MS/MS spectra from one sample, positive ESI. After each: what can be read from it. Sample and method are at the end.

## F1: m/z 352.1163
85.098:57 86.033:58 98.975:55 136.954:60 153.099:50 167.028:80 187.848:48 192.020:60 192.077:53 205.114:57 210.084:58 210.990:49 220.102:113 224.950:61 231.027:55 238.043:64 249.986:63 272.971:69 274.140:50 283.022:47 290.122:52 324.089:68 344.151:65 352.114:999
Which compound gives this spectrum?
Tentative composition C18H19NNaO5+. A better scan would help confirm this. Retention time: 4.2 min.

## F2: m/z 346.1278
254.082:115[C15H12NO3+ (C3H8O3 lost)] 256.062:47 257.067:35 282.075:474[C16H12NO4+ (C2H8O2 lost)] 283.081:100 284.081:40 298.070:208[C16H12NO5+ (C2H8O lost)] 299.073:67 300.086:999[C16H14NO5+ (C2H6O lost)] 301.089:172
Identity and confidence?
C18H20NO6+; most likely C18H19NO6 as [M+H]+. No structure assigned. Retention time: 3.9 min.

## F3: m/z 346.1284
196.076:42[C13H10NO+] 240.066:42[C14H10NO3+] 254.083:76 282.076:624[C16H12NO4+ (C2H8O2 lost)] 283.079:101 298.072:111[C16H12NO5+ (C2H8O lost)] 299.077:72 300.086:999[C16H14NO5+ (C2H6O lost)] 301.091:235
What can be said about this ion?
C18H20NO6+; most likely C18H19NO6 as [M+H]+. No structure assigned. Retention time: 3.9 min.

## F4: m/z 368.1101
104.995:54[C4H2NaO2+] 107.085:41[C8H11+] 110.107:45 140.892:41 148.060:46[C5H10NO4+] 164.922:40 181.019:45 188.963:49 205.020:54 207.096:58 210.093:51 215.132:42 217.812:43 218.102:40 241.089:54 252.125:38 265.078:39 280.098:38[C17H14NO3+ (CH5NaO3 lost)] 280.119:39[C14H18NO5+ (C4HNaO lost)] 282.086:41 300.931:54 327.222:45 332.092:64 350.101:933[C18H17NNaO5+ (H2O lost)] 351.101:110 366.096:59 366.372:45 368.110:999[C18H19NNaO6+ (precursor)]
Best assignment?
Tentative composition C18H19NNaO6+. A better scan would help confirm this. Retention time: 3.9 min.

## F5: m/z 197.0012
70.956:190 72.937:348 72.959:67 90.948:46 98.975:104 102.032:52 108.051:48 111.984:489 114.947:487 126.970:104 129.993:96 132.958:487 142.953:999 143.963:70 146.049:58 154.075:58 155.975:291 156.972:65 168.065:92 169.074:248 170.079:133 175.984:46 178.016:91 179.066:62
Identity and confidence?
Likely inorganic or metal-containing ion. Retention time: 3.5 min.

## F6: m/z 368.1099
59.048:54[C3H7O+] 101.069:29 104.992:27 163.107:35 193.196:26 199.941:33 207.044:26 221.946:60 248.023:26 273.060:33 283.120:26 322.068:45[C16H13NNaO5+ (C2H6O lost)] 328.082:26 350.098:829[C18H17NNaO5+ (H2O lost)] 351.103:148 354.093:53[C17H17NNaO6+ (CH2 lost)] 355.182:26 366.094:64 368.110:999[C18H19NNaO6+ (precursor)]
Which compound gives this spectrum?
Tentative composition C18H19NNaO6+. Retention time: 3.9 min.

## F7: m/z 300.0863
72.080:46 95.086:43 131.076:47 157.144:38 160.011:39 163.115:43 168.080:40[C12H10N+] 177.034:38 177.961:34 192.109:34 198.089:206[C13H12NO+] 198.113:75 202.095:33 210.090:49[C14H12NO+ (C2H2O4 lost)] 217.187:37 228.102:70[C14H14NO2+ (C2O3 lost)] 241.108:50 253.065:39 254.083:138 257.247:47 258.250:44 280.060:96 282.077:999[C16H12NO4+ (H2O lost)] 282.114:42 283.080:198 284.091:283 285.107:40 300.089:77[C16H14NO5+ (precursor)]
Annotation?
C16H14NO5+; most likely C16H13NO5 as [M+H]+. No structure assigned. Retention time: 3.8 min.

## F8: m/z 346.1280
119.048:49[C8H7O+] 160.082:39 160.994:33 171.993:41 189.045:37 214.087:44[C13H12NO2+] 238.087:40 254.080:83[C15H12NO3+ (C3H8O3 lost)] 256.058:62[C14H10NO4+ (C4H10O2 lost)] 257.098:39 280.059:69[C16H10NO4+ (C2H10O2 lost)] 281.061:38 282.076:300[C16H12NO4+ (C2H8O2 lost)] 283.075:45 286.976:32 298.071:677[C16H12NO5+ (C2H8O lost)] 299.072:170 300.086:999[C16H14NO5+ (C2H6O lost)] 301.093:103 316.085:31 327.107:55
Which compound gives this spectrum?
C18H20NO6+; most likely C18H19NO6 as [M+H]+. No structure assigned. Retention time: 3.8 min.

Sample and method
MS platform: impact
Setting: static 24-well plate, 37 C
Run type: medium control
Medium: SCFM1 artificial sputum medium
Time: 72 h
Data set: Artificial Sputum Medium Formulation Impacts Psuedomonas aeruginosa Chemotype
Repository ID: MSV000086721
